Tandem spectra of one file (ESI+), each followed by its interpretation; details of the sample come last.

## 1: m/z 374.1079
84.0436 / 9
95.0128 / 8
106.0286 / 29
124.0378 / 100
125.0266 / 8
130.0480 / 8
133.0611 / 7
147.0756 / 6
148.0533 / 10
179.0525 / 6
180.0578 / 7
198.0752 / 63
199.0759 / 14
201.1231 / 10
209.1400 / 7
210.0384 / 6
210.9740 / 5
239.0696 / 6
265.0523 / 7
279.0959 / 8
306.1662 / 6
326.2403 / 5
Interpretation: Tentative composition C15H20NO10+. Elutes at 1.0 min.

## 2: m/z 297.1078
84.0812 / 6 C5H10N+
91.0537 / 20 C7H7+
95.0465 / 6
104.0578 / 6
108.9972 / 6
109.0494 / 6 C3H9O4+ loss of C10H8N2O2
110.0686 / 6
119.0463 / 11
123.0429 / 20
136.0745 / 65
137.0632 / 6
145.0719 / 7
147.0448 / 13 C9H7O2+ loss of C4H10N2O4
149.0439 / 26 C5H9O5+ loss of C8H8N2O
153.0368 / 21
163.1163 / 7
165.0569 / 11 C12H7N+•
166.0412 / 8
166.0728 / 100 C8H10N2O2+•
167.0257 / 8
167.0602 / 24 C11H7N2+ loss of C2H10O6
234.1169 / 7
Interpretation: Tentative composition C13H17N2O6+. The call may need more than this one scan. Confidence 0.61. Elutes at 1.0 min.
Structure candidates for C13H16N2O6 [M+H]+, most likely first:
- NC(CC(=O)NC(Cc1ccc(O)cc1)C(=O)O)C(=O)O (28%)
- Aspartyltyrosine, NC(CC(=O)O)C(=O)NC(Cc1ccc(O)cc1)C(=O)O (9%)
- none of these (63%)

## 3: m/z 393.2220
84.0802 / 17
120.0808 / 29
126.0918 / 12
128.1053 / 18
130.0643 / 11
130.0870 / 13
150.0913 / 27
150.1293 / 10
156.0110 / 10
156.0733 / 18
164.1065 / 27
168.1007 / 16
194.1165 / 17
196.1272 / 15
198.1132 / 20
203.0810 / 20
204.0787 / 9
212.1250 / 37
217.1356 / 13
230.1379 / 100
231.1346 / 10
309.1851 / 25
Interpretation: Fragments with one fitting formula: 150.0913 C9H12NO+, 130.0643 C9H8N+, 126.0918 C7H12NO+, 120.0808 C8H10N+, 84.0802 C5H10N+. Elutes at 2.5 min.

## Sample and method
Sample origin: Mus musculus
Mass spectrometer: maXis
Preparation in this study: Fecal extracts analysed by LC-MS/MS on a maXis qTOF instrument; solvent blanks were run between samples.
Sample metadata: treatment: antibiotics (ampicillin, vancomycin, neomycin, metronidazole) and bile acid gavage; material: feces; method: maXis qTOF, LC-MS/MS; time: 24 hours
Data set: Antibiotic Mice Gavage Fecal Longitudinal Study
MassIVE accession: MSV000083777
